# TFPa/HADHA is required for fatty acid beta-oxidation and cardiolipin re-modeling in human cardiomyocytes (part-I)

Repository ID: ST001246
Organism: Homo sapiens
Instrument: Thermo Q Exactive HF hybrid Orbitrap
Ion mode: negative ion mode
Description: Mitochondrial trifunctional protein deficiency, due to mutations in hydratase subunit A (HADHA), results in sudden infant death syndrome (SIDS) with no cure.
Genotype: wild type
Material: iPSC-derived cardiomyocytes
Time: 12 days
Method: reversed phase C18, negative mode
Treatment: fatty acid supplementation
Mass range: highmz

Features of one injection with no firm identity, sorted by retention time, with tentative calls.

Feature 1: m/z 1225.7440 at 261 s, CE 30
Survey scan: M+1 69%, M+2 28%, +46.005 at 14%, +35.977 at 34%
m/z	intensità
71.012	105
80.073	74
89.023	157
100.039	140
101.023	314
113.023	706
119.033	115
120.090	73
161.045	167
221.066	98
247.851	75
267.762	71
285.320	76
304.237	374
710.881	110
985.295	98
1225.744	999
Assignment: Composition C60H109N2O23-; not identified further.

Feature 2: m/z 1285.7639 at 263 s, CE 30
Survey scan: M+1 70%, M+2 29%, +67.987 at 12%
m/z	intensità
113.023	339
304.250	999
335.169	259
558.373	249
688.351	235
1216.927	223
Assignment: Best ion formula, uncertain: C62H113N2O25-. Confidence 0.55.
Chance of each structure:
- GA1 d20:1/15:0, CCCCCCCCCCCCCCCC=CC(O)C(COC1OC(CO)C(OC2OC(CO)C(OC3OC(CO)C(O)C(OC4OC(CO)C(O)C(O)C4O)C3NC(C)=O)C(O)C2O)C(O)C1O)NC(=O)CCCCCCCCCCCCCC as [M+HCOO]- (8%)
- GA1 d18:1/17:0, CCCCCCCCCCCCCC=CC(O)C(COC1OC(CO)C(OC2OC(CO)C(OC3OC(CO)C(O)C(OC4OC(CO)C(O)C(O)C4O)C3NC(C)=O)C(O)C2O)C(O)C1O)NC(=O)CCCCCCCCCCCCCCCC as [M+HCOO]- (4%)
- Gb4Cer d18:1/16:0, CCCCCCCCCCCCCC=CC(O)C(COC1OC(CO)C(OC2OC(CO)C(OC3OC(CO)C(O)C(OC4OC(CO)C(O)C(O)C4NC(C)=O)C3O)C(O)C2O)C(O)C1O)NC(=O)CCCCCCCCCCCCCCC as [M+CH3COO]- (3%)
- something else (85%)
Peak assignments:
- 335.169 C25H21N-•
- 304.250 C16H34NO4-

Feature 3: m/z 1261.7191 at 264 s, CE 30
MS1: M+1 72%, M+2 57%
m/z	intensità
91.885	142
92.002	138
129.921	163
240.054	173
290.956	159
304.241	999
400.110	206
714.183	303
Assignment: Tentatively GA1 d18:1/16:0, CCCCCCCCCCCCCC=CC(O)C(COC1OC(CO)C(OC2OC(CO)C(OC3OC(CO)C(O)C(OC4OC(CO)C(O)C(O)C4O)C3NC(C)=O)C(O)C2O)C(O)C1O)NC(=O)CCCCCCCCCCCCCCC or a related isomer (C60H110N2O23, [M+Cl]-). This ion alone may not settle the call. Confidence 0.52.
Peak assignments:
- 304.241 C17H35ClNO-
- 290.956 C9H4ClO9-
- 240.054 C13H8N2O3-•
- 92.002 C4N2O-•

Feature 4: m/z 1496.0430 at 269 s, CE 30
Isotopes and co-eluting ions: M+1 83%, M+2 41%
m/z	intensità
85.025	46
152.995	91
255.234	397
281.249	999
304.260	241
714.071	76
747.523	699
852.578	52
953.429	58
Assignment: Best ion formula, uncertain: C80H153O20P2-.
Peak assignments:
- 281.249 C18H33O2-
- 152.995 C3H6O5P-

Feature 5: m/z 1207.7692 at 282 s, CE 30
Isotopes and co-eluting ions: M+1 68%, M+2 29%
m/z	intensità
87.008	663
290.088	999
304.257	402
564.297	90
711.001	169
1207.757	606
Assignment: Best ion formula, uncertain: C61H111N2O21-. This scan alone may not settle the call.

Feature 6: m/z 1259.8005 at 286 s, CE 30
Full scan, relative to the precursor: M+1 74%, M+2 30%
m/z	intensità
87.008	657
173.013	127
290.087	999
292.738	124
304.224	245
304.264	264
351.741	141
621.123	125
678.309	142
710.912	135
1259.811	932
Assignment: Best ion formula, uncertain: C65H115N2O21-. Confidence 0.65.
Peak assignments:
- 1259.811 precursor
- 304.264 C20H34NO-
- 290.087 C11H16NO8-

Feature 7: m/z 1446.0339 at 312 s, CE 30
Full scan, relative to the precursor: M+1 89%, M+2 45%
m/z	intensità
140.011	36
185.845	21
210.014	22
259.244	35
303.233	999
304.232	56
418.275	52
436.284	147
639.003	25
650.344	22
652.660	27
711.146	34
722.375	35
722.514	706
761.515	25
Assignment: Best ion formula, uncertain: C82H147N2O14P2-. This ion alone may not settle the call. Confidence 0.86.
Peak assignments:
- 418.275 C28H36NO2-
- 303.233 C20H31O2-

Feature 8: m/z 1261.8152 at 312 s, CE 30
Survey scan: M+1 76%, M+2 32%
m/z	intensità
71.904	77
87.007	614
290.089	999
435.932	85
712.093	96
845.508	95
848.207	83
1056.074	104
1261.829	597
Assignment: Likely formula C65H118N2O21 ([M-H]-, ion C65H117N2O21-). Class: Sphingolipids. Confidence 0.75.
Chance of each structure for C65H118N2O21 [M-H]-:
- GM3 d18:1/24:1, CCCCCCCCC=CCCCCCCCCCCCCCC(=O)NC(COC1OC(CO)C(OC2OC(CO)C(O)C(OC3(C(=O)O)CC(O)C(NC(C)=O)C(C(O)C(O)CO)O3)C2O)C(O)C1O)C(O)C=CCCCCCCCCCCCCC (43%)
- GM3 d20:1/22:1, CCCCCCCCC=CCCCCCCCCCCCC(=O)NC(COC1OC(CO)C(OC2OC(CO)C(O)C(OC3(C(=O)O)CC(O)C(NC(C)=O)C(C(O)C(O)CO)O3)C2O)C(O)C1O)C(O)C=CCCCCCCCCCCCCCCC (7%)
- GM3 d20:0/22:2, CCCCCC=CCC=CCCCCCCCCCCCC(=O)NC(COC1OC(CO)C(OC2OC(CO)C(O)C(OC3(C(=O)O)CC(O)C(NC(C)=O)C(C(O)C(O)CO)O3)C2O)C(O)C1O)C(O)CCCCCCCCCCCCCCCCC (5%)
- CCCCCCCCCC=CCCCCCCCCCCCCC(=O)NC(COC1OC(CO)C(OC2OC(CO)C(O)C(OC3(C(=O)O)CC(O)C(NC(C)=O)C(C(O)C(O)CO)O3)C2O)C(O)C1O)C(O)C=CCCCCCCCCCCCCC (3%)
- something else (42%)
Peak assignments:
- 1261.829 precursor
- 845.508 C40H77O18-
- 290.089 C11H16NO8-
